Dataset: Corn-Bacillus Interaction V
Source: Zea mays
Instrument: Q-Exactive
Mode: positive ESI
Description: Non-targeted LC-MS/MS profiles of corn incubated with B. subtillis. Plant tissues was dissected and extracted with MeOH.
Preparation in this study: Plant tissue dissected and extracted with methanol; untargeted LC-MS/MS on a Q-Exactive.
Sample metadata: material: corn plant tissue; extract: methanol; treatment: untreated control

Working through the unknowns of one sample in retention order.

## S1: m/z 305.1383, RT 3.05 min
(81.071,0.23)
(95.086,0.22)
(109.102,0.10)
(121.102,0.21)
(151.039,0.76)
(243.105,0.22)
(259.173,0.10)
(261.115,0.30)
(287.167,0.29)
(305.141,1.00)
Fragments with one fitting formula: 109.102 C8H13+, 95.086 C7H11+, 81.071 C6H9+. No formula scored well. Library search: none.

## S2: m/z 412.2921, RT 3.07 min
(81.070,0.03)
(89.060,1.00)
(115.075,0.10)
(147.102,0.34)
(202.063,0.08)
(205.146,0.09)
Fragments with one fitting formula: 147.102 C7H15O3+, 89.060 C4H9O2+. Ranked ion formulas (unconfirmed): C19H42NO8+ 0.26. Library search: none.

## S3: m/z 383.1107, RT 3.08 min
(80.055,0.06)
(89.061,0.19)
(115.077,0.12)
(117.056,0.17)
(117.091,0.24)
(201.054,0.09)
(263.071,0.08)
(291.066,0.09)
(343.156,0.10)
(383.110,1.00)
No formula scored well. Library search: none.

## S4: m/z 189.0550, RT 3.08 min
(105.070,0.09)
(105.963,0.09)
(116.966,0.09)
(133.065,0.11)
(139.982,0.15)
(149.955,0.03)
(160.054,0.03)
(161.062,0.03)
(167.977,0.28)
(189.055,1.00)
Ion formula probably C11H9O3+. The call may need more than this one scan.

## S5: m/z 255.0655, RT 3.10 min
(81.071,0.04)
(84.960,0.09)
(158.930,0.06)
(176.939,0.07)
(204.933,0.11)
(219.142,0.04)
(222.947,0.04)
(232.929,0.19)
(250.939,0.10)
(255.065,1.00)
Likely inorganic or metal-containing ion. This scan alone may not settle the call. Confidence 0.78.

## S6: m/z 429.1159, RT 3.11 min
(103.039,0.59) (C4H7O3+)
(176.045,0.12) (C8H9NaO3+•)
(204.040,0.49) (C9H9NaO4+•)
(205.047,0.07) (C9H10NaO4+)
(217.048,0.29) (C10H10NaO4+)
(219.067,0.05)
(231.063,0.26) (C11H12NaO4+ loss of C9H10O5)
(248.065,0.16) (C11H13NaO5+•)
(401.127,0.08)
(429.115,1.00) (C20H22NaO9+ precursor)
Ion formula probably C20H22NaO9+. Confidence 0.58.
Possible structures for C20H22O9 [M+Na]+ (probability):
  COc1cc(C(=O)C(CO)Oc2c(OC)cc(C=O)cc2OC)cc(OC)c1O (in silico) (15%)
  other (85%)

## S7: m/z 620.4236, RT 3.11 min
(87.044,0.23) (C4H7O2+)
(89.060,1.00) (C4H9O2+)
(90.064,0.06)
(131.070,0.08) (C6H11O3+)
(133.086,0.60) (C6H13O3+)
(134.091,0.04)
(140.070,0.04)
(175.099,0.05)
(177.112,0.21) (C8H17O4+)
Ion formula probably C28H62NO13+. Confidence 0.51.

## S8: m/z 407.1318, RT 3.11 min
(153.057,0.15)
(155.073,0.14)
(165.055,0.28) (C9H9O3+)
(167.073,0.17)
(180.079,0.29) (C10H12O3+•)
(181.050,0.96) (C9H9O4+)
(182.056,0.14)
(208.073,1.00) (C11H12O4+•)
(225.079,0.24)
(226.084,0.61) (C11H14O5+•)
Ion formula probably C18H24NaO9+. Another ion of the same compound would help confirm this. Confidence 0.71.

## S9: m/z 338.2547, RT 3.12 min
(93.071,0.04)
(97.065,0.05) (C6H9O+)
(101.060,1.00) (C5H9O2+)
(119.087,0.04)
(257.157,0.05)
(275.166,0.05)
(293.083,0.05)
(293.201,0.05)
(303.163,0.10)
(321.174,0.12)
C16H36NO6+; most likely C16H32O6 as [M+NH4]+. No structure assigned. Confidence 0.87.

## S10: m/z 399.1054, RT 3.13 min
(89.060,0.23) (C4H9O2+)
(97.065,0.22) (C6H9O+)
(115.075,0.73) (C6H11O2+)
(129.056,0.14)
(133.087,0.17)
(187.039,0.16) (C11H7O3+)
(201.052,0.26) (C10H10NaO3+ loss of C9H10O5)
(204.039,0.53) (C9H9NaO4+•)
(218.056,0.22) (C12H10O4+•)
(399.103,1.00) (C19H20NaO8+ precursor)
Ion formula probably C19H20NaO8+. Confidence 0.70.

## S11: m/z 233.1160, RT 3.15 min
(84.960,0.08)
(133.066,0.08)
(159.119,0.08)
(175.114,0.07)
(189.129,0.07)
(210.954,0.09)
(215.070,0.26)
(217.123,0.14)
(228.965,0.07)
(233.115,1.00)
Ion formula probably C12H18NaO3+. This scan alone may not settle the call.

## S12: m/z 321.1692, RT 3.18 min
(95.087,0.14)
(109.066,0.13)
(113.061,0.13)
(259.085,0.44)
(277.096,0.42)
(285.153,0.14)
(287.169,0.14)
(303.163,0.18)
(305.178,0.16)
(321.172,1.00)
No formula scored well. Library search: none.

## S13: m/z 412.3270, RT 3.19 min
(97.066,0.06) (C6H9O+)
(115.075,0.19) (C6H11O2+)
(117.091,1.00) (C6H13O2+)
(118.096,0.07)
(175.133,0.38) (C9H19O3+)
(201.055,0.09)
(218.055,0.39)
(233.176,0.13)
(367.270,0.28) (C18H39O7+ loss of C2H7N)
(368.279,0.06)
Ion formula probably C20H46NO7+. Confidence 0.59.
Possible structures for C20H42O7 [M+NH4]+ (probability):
  CCOCC(C)OCC(C)OCC(C)OCC(C)OCC(C)OCC(C)O (32%)
  CCOC(C)COC(C)COC(C)COC(C)COC(C)COC(C)CO (15%)
  other (53%)

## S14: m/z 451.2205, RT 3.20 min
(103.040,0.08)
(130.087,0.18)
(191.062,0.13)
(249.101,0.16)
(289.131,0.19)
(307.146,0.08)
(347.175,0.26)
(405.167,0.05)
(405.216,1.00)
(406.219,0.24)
Neutral losses: CH2O2 to 405.216. Fragments with one fitting formula: 130.087 C6H12NO2+, 103.040 C4H7O3+. No formula scored well. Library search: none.

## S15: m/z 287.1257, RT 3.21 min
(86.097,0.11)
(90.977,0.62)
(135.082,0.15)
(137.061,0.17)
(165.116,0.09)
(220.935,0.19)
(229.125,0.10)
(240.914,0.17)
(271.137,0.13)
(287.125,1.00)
Fragments with one fitting formula: 86.097 C5H12N+. No formula scored well. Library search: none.

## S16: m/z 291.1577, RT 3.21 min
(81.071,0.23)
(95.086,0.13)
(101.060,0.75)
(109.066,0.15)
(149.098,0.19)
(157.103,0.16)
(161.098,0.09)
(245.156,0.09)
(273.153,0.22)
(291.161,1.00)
Fragments with one fitting formula: 101.060 C5H9O2+, 95.086 C7H11+. No formula scored well. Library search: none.

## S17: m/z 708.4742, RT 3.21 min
(87.044,0.36) (C4H7O2+)
(89.060,1.00) (C4H9O2+)
(129.092,0.04)
(133.086,0.61) (C6H13O3+)
(140.070,0.04)
(177.115,0.16) (C11H15NO+•)
(177.128,0.04)
(357.727,0.04)
(451.550,0.04)
(512.955,0.04)
C32H70NO15+; most likely C32H66O15 as [M+NH4]+. No structure assigned. Likely class: Organooxygen compounds. Confidence 0.82.

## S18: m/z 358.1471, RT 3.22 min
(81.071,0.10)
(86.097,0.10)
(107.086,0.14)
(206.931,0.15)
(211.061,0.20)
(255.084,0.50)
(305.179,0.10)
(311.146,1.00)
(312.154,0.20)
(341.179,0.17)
Fragments with one fitting formula: 107.086 C8H11+, 86.097 C5H12N+, 81.071 C6H9+. No formula scored well. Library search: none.

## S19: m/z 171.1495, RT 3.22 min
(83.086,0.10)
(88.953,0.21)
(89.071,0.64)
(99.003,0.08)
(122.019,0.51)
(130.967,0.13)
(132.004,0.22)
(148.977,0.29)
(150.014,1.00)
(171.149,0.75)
Ion formula probably C9H19N2O+. The call may need more than this one scan. Some main peaks are unassigned, so the spectrum may be mixed.

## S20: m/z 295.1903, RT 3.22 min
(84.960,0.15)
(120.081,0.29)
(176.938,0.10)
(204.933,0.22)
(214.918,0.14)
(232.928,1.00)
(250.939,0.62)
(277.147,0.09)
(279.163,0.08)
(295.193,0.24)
Fragments with one fitting formula: 120.081 C8H10N+. No formula scored well. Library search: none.

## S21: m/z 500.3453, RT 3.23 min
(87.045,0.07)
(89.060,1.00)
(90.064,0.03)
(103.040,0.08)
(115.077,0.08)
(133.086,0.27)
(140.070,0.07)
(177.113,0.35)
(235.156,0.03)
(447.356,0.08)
Fragments with one fitting formula: 133.086 C6H13O3+, 103.040 C4H7O3+, 89.060 C4H9O2+, 87.045 C4H7O2+. No formula scored well. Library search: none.

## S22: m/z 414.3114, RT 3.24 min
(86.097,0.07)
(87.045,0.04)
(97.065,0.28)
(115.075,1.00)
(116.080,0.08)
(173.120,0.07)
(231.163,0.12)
Fragments with one fitting formula: 115.075 C6H11O2+, 86.097 C5H12N+. Ranked ion formulas (unconfirmed): C25H40N3O2+ 0.23. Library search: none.

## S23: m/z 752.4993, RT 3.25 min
(87.044,0.39) (C4H7O2+)
(89.060,1.00) (C4H9O2+)
(101.900,0.06)
(106.916,0.06)
(124.905,0.06)
(133.086,0.59) (C6H13O3+)
(255.251,0.05)
(310.777,0.07)
C34H74NO16+; most likely C34H70O16 as [M+NH4]+. No structure assigned. Likely class: Organooxygen compounds. This scan alone may not settle the call. Confidence 0.75.

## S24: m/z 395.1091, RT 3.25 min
(107.086,0.17) (C8H11+)
(109.066,0.14) (C7H9O+)
(121.102,0.14) (C9H13+)
(123.081,0.15) (C8H11O+)
(131.070,0.79) (C6H11O3+)
(147.044,0.92) (C9H7O2+)
(249.162,0.34)
(257.084,0.17)
(361.168,0.21)
(395.109,1.00) (C20H20NaO7+ precursor)
Ion formula probably C20H20NaO7+. This scan alone may not settle the call. Confidence 0.78.

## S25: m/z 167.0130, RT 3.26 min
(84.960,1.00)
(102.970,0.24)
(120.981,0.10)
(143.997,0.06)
Reads as calcium adduct ion (CaC5H7N2O2+). Confidence 0.89.

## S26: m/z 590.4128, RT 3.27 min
(87.044,0.16) (C4H7O2+)
(89.060,1.00) (C4H9O2+)
(90.064,0.05)
(117.091,0.04) (C6H13O2+)
(131.070,0.04) (C6H11O3+)
(133.086,0.54) (C6H13O3+)
(134.091,0.04)
(177.112,0.30) (C8H17O4+)
(283.179,0.05)
(447.355,0.03)
C27H60NO12+; most likely C27H56O12 as [M+NH4]+. No structure assigned. Likely class: Organooxygen compounds. Confidence 0.77.
Possible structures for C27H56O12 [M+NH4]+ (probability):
  CC(CO)OCC(C)OCC(C)OCC(C)OCC(C)OCCOCCOCCOCCOCCOCCO (in silico) (13%)
  CCC(C)COCCOCCOCCOCCOCCOCCOCCOCCOCCOCCOCCO (7%)
  CCCCCOCCOCCOCCOCCOCCOCCOCCOCCOCCOCCOCCO (3%)
  other (77%)

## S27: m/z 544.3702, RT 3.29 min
(87.045,0.10) (C4H7O2+)
(89.060,0.89) (C4H9O2+)
(103.040,0.05) (C4H7O3+)
(115.076,0.05) (C6H11O2+)
(131.072,0.04)
(133.086,1.00) (C6H13O3+)
(140.070,0.04)
(159.118,0.03)
(177.114,0.13) (C11H15NO+•)
(221.141,0.05)
C25H54NO11+; most likely C25H50O11 as [M+NH4]+. No structure assigned. Confidence 0.81.

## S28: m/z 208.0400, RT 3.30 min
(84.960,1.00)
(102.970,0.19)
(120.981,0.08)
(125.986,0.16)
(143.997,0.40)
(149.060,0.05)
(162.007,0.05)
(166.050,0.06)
Reads as calcium adduct ion (CaC7H10N3O2+). Confidence 0.80.

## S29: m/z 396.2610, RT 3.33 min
(95.086,0.03)
(97.066,0.04)
(103.075,0.14) (C5H11O2+)
(115.075,0.11) (C6H11O2+)
(117.092,0.04)
(131.070,1.00) (C6H11O3+)
(132.075,0.04)
(189.115,0.05)
Ion formula probably C18H38NO8+. Confidence 0.65.

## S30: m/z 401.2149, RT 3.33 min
(86.097,0.05)
(115.077,0.08)
(123.081,0.04) (C8H11O+)
(151.041,0.06)
(207.066,0.13) (C11H11O4+ loss of C7H23NaO4)
(329.159,0.04)
(329.193,0.99) (C15H30NaO6+ loss of C3H4O2)
(330.196,0.17)
(331.209,0.28) (C15H32NaO6+ loss of C3H2O2)
(401.215,1.00) (C18H34NaO8+ precursor)
Ion formula probably C18H34NaO8+. Confidence 0.57.

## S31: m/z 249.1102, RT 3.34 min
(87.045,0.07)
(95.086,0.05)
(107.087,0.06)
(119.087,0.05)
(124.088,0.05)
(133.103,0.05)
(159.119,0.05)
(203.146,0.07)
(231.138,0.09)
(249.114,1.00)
Fragments with one fitting formula: 95.086 C7H11+, 87.045 C4H7O2+. No formula scored well. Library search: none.

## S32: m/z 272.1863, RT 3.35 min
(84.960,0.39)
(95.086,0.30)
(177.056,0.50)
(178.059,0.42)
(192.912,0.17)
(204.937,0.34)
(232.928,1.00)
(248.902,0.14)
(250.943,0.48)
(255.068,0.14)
C14H26NO4+; most likely C14H22O4 as [M+NH4]+. No structure assigned. Some main peaks are unassigned, so the spectrum may be mixed.

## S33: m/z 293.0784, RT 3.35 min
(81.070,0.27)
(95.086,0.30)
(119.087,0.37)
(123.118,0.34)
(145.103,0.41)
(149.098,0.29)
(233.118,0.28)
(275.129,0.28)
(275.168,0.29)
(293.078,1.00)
Ion formula probably C16H14NaO4+. This scan alone may not settle the call.

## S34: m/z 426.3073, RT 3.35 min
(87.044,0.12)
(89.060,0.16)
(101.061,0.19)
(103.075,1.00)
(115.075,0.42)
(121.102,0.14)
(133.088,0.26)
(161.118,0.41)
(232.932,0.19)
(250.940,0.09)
Fragments with one fitting formula: 161.118 C8H17O3+, 121.102 C9H13+, 101.061 C5H9O2+, 89.060 C4H9O2+, 87.044 C4H7O2+. Ranked ion formulas (unconfirmed): C20H44NO8+ 0.42. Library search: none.
